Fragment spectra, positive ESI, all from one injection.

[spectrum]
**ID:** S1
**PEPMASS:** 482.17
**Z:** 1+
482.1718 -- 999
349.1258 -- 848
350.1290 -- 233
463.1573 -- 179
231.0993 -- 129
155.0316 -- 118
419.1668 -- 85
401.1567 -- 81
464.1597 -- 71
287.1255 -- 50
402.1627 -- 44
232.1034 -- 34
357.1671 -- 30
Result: C21H30NaO11+; most likely C21H30O11 as [M+Na]+. No structure assigned. What was isolated is the M+1 isotope of that ion. Retention time: 2.0 min.

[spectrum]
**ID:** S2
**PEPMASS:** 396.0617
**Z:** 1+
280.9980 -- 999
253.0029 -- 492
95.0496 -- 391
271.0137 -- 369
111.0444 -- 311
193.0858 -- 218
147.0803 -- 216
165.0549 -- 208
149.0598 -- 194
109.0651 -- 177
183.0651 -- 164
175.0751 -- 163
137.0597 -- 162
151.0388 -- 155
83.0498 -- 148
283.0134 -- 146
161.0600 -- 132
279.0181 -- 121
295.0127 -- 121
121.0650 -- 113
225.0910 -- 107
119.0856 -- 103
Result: Fragments with one fitting formula: 151.0388 C8H7O3+, 147.0803 C10H11O+, 121.0650 C8H9O+, 119.0856 C9H11+, 111.0444 C6H7O2+, 109.0651 C7H9O+, 95.0496 C6H7O+, 83.0498 C5H7O+. Retention time: 1.5 min.

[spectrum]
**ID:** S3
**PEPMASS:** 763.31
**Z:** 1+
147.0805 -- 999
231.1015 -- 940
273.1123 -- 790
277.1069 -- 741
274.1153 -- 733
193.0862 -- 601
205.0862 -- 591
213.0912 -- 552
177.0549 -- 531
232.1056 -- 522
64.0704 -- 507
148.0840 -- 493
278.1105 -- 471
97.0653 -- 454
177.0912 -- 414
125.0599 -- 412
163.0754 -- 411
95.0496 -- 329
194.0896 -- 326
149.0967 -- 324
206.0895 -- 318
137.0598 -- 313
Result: Fragments with one fitting formula: 149.0967 C10H13O+, 125.0599 C7H9O2+, 97.0653 C6H9O+, 95.0496 C6H7O+. Retention time: 2.0 min.

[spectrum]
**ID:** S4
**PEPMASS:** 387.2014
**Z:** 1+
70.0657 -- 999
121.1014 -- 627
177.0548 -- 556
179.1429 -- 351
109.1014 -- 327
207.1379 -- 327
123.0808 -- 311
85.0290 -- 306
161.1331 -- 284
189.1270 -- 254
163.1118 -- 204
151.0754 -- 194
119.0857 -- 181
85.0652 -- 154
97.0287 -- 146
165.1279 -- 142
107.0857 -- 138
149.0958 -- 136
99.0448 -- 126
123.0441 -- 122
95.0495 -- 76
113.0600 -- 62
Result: Fragments with one fitting formula: 165.1279 C11H17O+, 163.1118 C11H15O+, 161.1331 C12H17+, 123.0808 C8H11O+, 123.0441 C7H7O2+, 119.0857 C9H11+, 113.0600 C6H9O2+, 109.1014 C8H13+, 107.0857 C8H11+, 97.0287 C5H5O2+, 95.0495 C6H7O+, 85.0652 C5H9O+, 85.0290 C4H5O2+, 70.0657 C4H8N+. Commonly read as 70.0657 (proline immonium), though other structures fit. Retention time: 1.4 min.

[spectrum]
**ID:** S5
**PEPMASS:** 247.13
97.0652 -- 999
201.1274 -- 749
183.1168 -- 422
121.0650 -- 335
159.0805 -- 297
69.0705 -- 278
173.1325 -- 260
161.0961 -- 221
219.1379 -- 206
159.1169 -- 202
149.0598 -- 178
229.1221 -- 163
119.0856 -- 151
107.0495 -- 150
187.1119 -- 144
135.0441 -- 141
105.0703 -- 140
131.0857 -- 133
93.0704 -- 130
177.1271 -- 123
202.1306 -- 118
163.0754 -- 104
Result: Fragments with one fitting formula: 121.0650 C8H9O+, 119.0856 C9H11+, 107.0495 C7H7O+, 105.0703 C8H9+, 97.0652 C6H9O+, 93.0704 C7H9+. Retention time: 1.9 min.

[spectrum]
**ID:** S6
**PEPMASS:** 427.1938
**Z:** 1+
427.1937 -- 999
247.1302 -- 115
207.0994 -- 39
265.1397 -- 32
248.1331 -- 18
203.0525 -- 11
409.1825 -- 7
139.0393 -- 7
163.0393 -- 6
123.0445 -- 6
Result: Fragments with one fitting formula: 139.0393 C7H7O3+, 123.0445 C7H7O2+. Retention time: 1.4 min.

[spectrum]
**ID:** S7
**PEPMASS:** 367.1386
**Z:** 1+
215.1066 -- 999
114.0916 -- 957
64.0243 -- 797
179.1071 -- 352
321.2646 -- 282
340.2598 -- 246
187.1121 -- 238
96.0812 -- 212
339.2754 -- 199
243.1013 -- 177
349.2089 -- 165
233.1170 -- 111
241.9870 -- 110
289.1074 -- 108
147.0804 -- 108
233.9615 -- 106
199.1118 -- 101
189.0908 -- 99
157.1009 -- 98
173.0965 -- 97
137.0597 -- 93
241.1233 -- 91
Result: Fragments with one fitting formula: 147.0804 C10H11O+, 114.0916 C6H12NO+, 96.0812 C6H10N+. Retention time: 1.8 min.

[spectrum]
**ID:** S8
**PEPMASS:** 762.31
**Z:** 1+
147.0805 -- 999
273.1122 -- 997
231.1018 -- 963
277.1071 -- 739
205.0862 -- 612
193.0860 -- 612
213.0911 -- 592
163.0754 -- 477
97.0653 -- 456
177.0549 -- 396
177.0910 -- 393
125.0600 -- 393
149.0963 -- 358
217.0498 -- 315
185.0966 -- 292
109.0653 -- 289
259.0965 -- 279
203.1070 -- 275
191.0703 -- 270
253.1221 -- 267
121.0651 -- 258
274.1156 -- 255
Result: Fragments with one fitting formula: 149.0963 C10H13O+, 125.0600 C7H9O2+, 121.0651 C8H9O+, 109.0653 C7H9O+, 97.0653 C6H9O+. Retention time: 2.0 min.

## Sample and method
Sample origin: Euphorbiaceae
Acquired on: Q-Exactive Plus
Preparation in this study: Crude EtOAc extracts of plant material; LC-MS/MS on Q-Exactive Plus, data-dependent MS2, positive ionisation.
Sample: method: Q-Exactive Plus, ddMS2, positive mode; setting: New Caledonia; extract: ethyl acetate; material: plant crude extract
Study: New Caledonian Euphorbiaceae part2
